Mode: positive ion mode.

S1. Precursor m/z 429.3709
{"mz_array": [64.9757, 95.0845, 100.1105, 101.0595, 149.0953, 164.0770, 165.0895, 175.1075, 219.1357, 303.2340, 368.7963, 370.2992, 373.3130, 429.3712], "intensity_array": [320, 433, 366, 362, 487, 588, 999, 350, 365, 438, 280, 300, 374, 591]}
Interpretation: Best ion formula, uncertain: C29H49O2+.

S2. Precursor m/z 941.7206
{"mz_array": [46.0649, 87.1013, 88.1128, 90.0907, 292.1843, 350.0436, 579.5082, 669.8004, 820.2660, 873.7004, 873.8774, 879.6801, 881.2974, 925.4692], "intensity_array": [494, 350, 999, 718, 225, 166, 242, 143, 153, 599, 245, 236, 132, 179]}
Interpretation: Fragments with one fitting formula: 90.0907 C4H12NO+, 88.1128 C5H14N+, 46.0649 C2H8N+. No formula scored well. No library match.

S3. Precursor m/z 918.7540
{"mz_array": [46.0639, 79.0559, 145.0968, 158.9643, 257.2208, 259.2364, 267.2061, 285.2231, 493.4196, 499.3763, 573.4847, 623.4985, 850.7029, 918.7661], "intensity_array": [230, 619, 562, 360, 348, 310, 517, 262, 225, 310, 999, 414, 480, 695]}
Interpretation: Best ion formula, uncertain: C59H100NO6+.

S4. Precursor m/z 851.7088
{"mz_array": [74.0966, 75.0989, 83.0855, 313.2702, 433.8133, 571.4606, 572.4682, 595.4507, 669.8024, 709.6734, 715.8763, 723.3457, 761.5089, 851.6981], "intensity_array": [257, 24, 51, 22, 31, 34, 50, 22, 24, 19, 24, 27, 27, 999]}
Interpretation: Fragments with one fitting formula: 83.0855 C6H11+, 74.0966 C4H12N+. No formula scored well. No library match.

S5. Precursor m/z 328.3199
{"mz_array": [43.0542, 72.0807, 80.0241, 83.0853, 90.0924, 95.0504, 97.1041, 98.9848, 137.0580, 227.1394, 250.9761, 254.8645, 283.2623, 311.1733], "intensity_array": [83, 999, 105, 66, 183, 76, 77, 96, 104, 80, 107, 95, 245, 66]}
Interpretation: Mass differences fit C2H7N to 283.2623. Best ion formula, uncertain: C20H42NO2+. This spectrum alone may not be enough to confirm it. Estimated probability 0.74.
Possible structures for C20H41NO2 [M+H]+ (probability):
1-(dimethylamino)ethyl hexadecanoate, CCCCCCCCCCCCCCCC(=O)OC(C)N(C)C (0.12)
2-(dimethylamino)ethyl hexadecanoate, CCCCCCCCCCCCCCCC(=O)OCCN(C)C (0.09)
none of these (0.79)

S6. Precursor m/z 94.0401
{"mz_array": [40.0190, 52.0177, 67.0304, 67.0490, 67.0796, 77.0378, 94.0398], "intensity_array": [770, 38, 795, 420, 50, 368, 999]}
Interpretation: Mass differences fit HCN to 67.0304. Best ion formula, uncertain: C4H4N3+. This spectrum alone may not be enough to confirm it.

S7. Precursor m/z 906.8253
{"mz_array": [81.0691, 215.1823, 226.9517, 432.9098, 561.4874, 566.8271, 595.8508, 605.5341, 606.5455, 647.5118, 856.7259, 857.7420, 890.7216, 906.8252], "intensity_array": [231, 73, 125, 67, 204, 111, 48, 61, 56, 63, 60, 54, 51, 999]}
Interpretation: Fragments with one fitting formula: 81.0691 C6H9+. No formula scored well. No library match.

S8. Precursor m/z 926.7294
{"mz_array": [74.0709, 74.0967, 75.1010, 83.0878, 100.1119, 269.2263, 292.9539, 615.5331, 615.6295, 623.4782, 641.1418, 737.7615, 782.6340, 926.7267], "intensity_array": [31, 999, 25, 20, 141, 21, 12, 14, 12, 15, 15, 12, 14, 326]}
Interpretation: Fragments with one fitting formula: 100.1119 C6H14N+, 74.0967 C4H12N+. No formula scored well. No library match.

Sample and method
Source: Homo sapiens
Mass spectrometer: 6545 Q-TOF LC/MS
Data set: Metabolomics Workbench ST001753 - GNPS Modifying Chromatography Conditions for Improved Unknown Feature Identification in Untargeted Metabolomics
